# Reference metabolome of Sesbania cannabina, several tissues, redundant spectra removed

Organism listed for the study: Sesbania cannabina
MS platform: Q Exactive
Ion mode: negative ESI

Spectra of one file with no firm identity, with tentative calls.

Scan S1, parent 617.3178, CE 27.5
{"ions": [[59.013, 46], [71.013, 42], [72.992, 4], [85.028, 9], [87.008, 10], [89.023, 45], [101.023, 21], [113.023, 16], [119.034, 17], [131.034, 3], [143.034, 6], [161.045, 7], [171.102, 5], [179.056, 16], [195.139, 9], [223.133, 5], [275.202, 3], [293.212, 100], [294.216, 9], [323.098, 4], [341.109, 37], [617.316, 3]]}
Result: C30H49O13-; most likely C30H50O13 as [M-H]-. No structure assigned.

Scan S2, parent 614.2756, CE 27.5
{"ions": [[58.028, 6], [59.013, 21], [71.013, 10], [74.024, 17], [85.028, 11], [86.024, 6], [99.007, 7], [99.055, 15], [101.023, 6], [128.034, 41], [135.055, 5, "C7H7N2O-"], [143.046, 59, "C5H7N2O3-"], [160.006, 14], [171.102, 5, "C9H15O3-"], [177.034, 6], [179.046, 10, "C8H7N2O3-"], [210.088, 8, "C9H12N3O3-"], [254.078, 17, "C10H12N3O5-"], [272.090, 30, "C10H14N3O6-"], [288.067, 8], [306.077, 100], [307.080, 9]]}
Result: C28H44N3O10S-; most likely C28H45N3O10S as [M-H]-. No structure assigned. Class: Carboxylic acids and derivatives.

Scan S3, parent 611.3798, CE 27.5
{"ions": [[165.128, 6], [171.102, 5], [183.138, 100, "C11H19O2-"], [184.142, 5], [209.118, 4, "C12H17O3-"], [211.133, 9, "C12H19O3-"], [227.129, 7, "C12H19O4-"], [229.144, 7, "C12H21O4-"], [301.166, 5, "C15H25O6-"], [309.208, 3], [327.218, 26, "C18H31O5-"], [611.380, 33, "C33H55O10- precursor"]]}
Result: Best ion formula, uncertain: C33H55O10-.

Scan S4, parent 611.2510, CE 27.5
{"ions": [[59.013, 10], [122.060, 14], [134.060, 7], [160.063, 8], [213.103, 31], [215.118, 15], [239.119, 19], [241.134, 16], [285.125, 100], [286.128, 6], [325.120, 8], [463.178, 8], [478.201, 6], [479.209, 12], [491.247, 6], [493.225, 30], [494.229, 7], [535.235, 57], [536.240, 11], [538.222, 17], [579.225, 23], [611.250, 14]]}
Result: Neutral losses: CH4O to 579.225, C5H8O4 to 479.209. Small ions: 160.063 C7H6N5-. Tentative formulas, best first: C34H35N4O7-, score 0.15. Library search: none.

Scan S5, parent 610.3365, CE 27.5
{"ions": [[59.013, 45], [61.987, 14], [71.012, 9], [78.958, 20], [80.964, 4], [85.028, 4], [113.023, 5], [129.091, 4], [152.995, 6, "C3H6O5P-"], [168.042, 5, "C4H11NO4P-"], [171.102, 13, "C9H15O3-"], [193.123, 4], [197.118, 9, "C11H17O3-"], [199.134, 4, "C11H19O3-"], [211.133, 19, "C12H19O3-"], [242.080, 7, "C7H17NO6P-"], [293.213, 17, "C18H29O3-"], [311.223, 97, "C18H31O4-"], [312.225, 10], [536.300, 100, "C25H47NO9P- (loss of C3H6O2)"], [537.304, 13], [581.242, 7]]}
Result: Best ion formula, uncertain: C28H53NO11P-.

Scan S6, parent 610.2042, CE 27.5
{"ions": [[59.013, 40], [71.013, 5], [106.065, 6], [122.060, 6], [134.060, 30], [152.071, 7], [190.050, 6, "C10H8NO3-"], [239.119, 6, "C15H15N2O-"], [267.074, 5], [279.114, 3], [280.085, 4], [283.109, 21, "C16H15N2O3-"], [295.108, 12, "C17H15N2O3-"], [309.124, 4], [323.102, 4], [430.176, 10, "C25H24N3O4-"], [490.197, 8, "C27H28N3O6-"], [506.191, 10], [524.201, 4], [534.188, 18, "C28H28N3O8- (loss of C2H4O3)"], [566.214, 100, "C29H32N3O9- (loss of CO2)"], [567.216, 16]]}
Result: C30H32N3O11-; most likely C30H33N3O11 as [M-H]-. No structure assigned.

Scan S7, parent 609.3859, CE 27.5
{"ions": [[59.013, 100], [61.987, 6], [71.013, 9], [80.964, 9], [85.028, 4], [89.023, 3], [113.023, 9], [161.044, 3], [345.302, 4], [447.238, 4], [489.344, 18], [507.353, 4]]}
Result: Tentative formulas, best first: C31H53N4O8-, score 0.08. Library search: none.

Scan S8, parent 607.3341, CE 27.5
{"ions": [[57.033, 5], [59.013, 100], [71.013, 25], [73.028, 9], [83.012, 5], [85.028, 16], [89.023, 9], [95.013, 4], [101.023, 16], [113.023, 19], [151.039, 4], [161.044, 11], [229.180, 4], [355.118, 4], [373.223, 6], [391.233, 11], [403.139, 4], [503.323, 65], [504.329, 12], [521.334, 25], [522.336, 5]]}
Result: Neutral losses: C3H2O3 to 521.334. Tentative formulas, best first: C30H47N4O9-, score 0.15. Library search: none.

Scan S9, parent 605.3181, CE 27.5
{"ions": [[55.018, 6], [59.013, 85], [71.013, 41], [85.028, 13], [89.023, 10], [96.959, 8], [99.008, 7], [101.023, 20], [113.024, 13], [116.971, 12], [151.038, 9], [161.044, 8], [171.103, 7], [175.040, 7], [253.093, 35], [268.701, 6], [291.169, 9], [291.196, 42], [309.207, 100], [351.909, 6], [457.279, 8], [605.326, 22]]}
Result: Small ions: 171.103 C9H15O3-, 113.024 C5H5O3-. No confident formula. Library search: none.

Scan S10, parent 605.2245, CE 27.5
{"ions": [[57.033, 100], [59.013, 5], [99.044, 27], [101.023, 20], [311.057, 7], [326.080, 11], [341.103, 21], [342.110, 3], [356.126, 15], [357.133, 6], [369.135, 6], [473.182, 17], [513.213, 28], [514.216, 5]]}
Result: C30H37O13-; most likely C30H38O13 as [M-H]-. No structure assigned.

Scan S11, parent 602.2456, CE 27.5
{"ions": [[57.033, 2], [59.013, 5], [68.997, 2], [71.013, 5], [101.023, 3], [118.029, 2], [149.024, 2], [177.042, 9], [190.050, 2], [204.139, 2, "C13H18NO-"], [208.133, 4, "C12H18NO2-"], [209.033, 3], [222.150, 2, "C13H20NO2-"], [234.150, 2], [288.124, 27, "C16H18NO4-"], [289.127, 3], [306.135, 52, "C16H20NO5-"], [307.138, 3], [380.172, 15, "C19H26NO7-"], [542.224, 35, "C25H36NO12- (loss of C2H4O2)"], [543.229, 6], [602.245, 100, "C27H40NO14- precursor"]]}
Result: Best ion formula, uncertain: C27H40NO14-.

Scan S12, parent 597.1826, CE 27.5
{"ions": [[81.033, 7], [119.049, 8], [123.044, 17], [125.023, 11], [137.060, 7, "C8H9O2-"], [139.039, 12, "C7H7O3-"], [165.055, 8, "C9H9O3-"], [167.034, 29, "C8H7O4-"], [179.035, 7, "C9H7O4-"], [189.055, 8, "C11H9O3-"], [209.045, 32, "C10H9O5-"], [239.056, 13, "C11H11O6-"], [315.087, 19, "C17H15O6-"], [327.087, 9, "C18H15O6-"], [345.098, 8, "C18H17O7-"], [357.098, 100, "C19H17O7-"], [358.101, 11], [387.109, 79, "C20H19O8-"], [388.113, 7], [417.119, 25, "C21H21O9-"], [459.130, 9, "C23H23O10-"], [477.141, 14, "C23H25O11-"]]}
Result: Tentatively Phloretin + C-Hex, C-Hex, O=C(CCc1ccc(O)cc1)c1c(O)c(C2OC(CO)C(O)C(O)C2O)c(O)c(C2OC(CO)C(O)C(O)C2O)c1O (C27H34O15, [M-H]-).
Chance of each structure for C27H34O15 [M-H]-: Phloretin + C-Hex, C-Hex, O=C(CCc1ccc(O)cc1)c1c(O)c(C2OC(CO)C(O)C(O)C2O)c(O)c(C2OC(CO)C(O)C(O)C2O)c1O: 53%; none of these: 47%

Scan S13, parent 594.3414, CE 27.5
{"ions": [[59.013, 23], [78.958, 10], [145.028, 3], [152.995, 3], [195.138, 20, "C12H19O2-"], [242.080, 4, "C7H17NO6P-"], [277.217, 16, "C18H29O2-"], [295.228, 100, "C18H31O3-"], [296.232, 10], [520.305, 55, "C25H47NO8P- (loss of C3H6O2)"], [521.307, 9]]}
Result: Tentatively the lipid LPC 18:2;O (C26H50NO8P, [M+CH3COO]-).

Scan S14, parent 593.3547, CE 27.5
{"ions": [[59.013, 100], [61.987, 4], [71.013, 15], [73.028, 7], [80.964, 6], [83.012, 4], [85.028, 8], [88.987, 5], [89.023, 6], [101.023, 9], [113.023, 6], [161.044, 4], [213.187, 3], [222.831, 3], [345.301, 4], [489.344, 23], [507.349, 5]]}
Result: Tentative formulas, best first: C30H49N4O8-, score 0.08. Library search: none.

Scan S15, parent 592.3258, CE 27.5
{"ions": [[59.013, 31], [61.987, 4], [78.958, 13], [80.964, 8], [152.996, 4, "C3H6O5P-"], [195.138, 11, "C12H19O2-"], [223.133, 11, "C13H19O3-"], [242.080, 6, "C7H17NO6P-"], [275.201, 5, "C18H27O2-"], [293.212, 100, "C18H29O3-"], [294.216, 10], [518.289, 70, "C25H45NO8P- (loss of C3H6O2)"], [519.291, 9]]}
Result: Tentatively the lipid LPC 18:3;O (C26H48NO8P, [M+CH3COO]-).

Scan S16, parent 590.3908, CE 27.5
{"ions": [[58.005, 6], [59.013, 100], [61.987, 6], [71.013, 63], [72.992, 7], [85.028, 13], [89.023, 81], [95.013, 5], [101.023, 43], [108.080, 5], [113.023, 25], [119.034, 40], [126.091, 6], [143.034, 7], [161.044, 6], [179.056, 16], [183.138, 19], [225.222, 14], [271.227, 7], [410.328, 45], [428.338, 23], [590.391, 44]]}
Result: Neutral losses: C6H10O5 to 428.338, C6H12O6 to 410.328. No confident formula. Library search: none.

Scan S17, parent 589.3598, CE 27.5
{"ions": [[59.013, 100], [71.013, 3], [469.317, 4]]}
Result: Tentative formulas, best first: C31H49N4O7-, score 0.11. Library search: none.

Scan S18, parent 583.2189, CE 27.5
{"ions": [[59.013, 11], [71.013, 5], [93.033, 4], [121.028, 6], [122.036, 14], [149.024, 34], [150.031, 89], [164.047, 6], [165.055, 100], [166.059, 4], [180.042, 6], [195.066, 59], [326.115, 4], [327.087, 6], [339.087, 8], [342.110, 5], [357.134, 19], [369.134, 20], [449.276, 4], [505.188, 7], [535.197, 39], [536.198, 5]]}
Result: Small ions: 150.031 C6H4N3O2-, 122.036 C5H4N3O-. Tentative formulas, best first: C32H31N4O7-, score 0.11. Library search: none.

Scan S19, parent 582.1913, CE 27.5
{"ions": [[74.023, 15], [86.023, 11], [97.039, 13], [99.055, 15], [100.003, 14], [102.001, 9], [105.996, 11], [128.034, 87, "C5H6NO3-"], [143.045, 52], [146.081, 30], [153.066, 10, "C5H7N5O-•"], [169.061, 18, "C5H7N5O2-•"], [175.017, 19], [179.045, 21, "C8H7N2O3-"], [197.056, 9, "C8H9N2O4-"], [254.078, 19], [272.089, 69], [275.107, 10], [277.122, 12], [304.061, 100], [309.095, 14], [582.192, 41, "C21H36N5O10S2- precursor"]]}
Result: C21H36N5O10S2-; most likely C21H37N5O10S2 as [M-H]-. No structure assigned.

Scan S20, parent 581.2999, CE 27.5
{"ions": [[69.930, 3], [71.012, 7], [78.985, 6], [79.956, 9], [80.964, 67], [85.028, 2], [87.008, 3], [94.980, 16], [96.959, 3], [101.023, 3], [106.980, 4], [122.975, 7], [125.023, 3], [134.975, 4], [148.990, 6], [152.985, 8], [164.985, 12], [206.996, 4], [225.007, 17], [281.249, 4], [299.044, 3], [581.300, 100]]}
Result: Best ion formula, uncertain: C27H49O11S-. The call may need more than this one scan.

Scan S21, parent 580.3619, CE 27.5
{"ions": [[59.013, 15], [78.958, 7], [80.964, 4], [281.249, 100, "C18H33O2-"], [282.252, 9], [506.325, 23, "C25H49NO7P- (loss of C3H6O2)"], [507.328, 3]]}
Result: Tentatively the lipid LPC 18:1 (C26H52NO7P, [M+CH3COO]-).

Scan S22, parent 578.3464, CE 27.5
{"ions": [[59.013, 16], [78.958, 6], [279.233, 100, "C18H31O2-"], [280.237, 9], [504.310, 20, "C25H47NO7P- (loss of C3H6O2)"]]}
Result: Tentatively the lipid LPC 18:2 (C26H50NO7P, [M+CH3COO]-).
